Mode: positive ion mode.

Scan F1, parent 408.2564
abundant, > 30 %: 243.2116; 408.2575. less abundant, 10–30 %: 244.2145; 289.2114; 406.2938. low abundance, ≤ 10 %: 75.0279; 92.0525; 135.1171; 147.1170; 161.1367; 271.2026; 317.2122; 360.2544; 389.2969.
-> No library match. No formula scored well. Small ions: 147.1170 C11H15+, 135.1171 C10H15+. RT = 6.4 min

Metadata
Species: Mus musculus
Acquired on: maXis
Study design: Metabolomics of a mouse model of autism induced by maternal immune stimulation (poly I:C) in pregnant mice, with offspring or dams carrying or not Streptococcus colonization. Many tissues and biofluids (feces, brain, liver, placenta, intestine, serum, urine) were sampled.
Sample metadata: material: cecum; treatment: poly I:C, Streptococcus
Data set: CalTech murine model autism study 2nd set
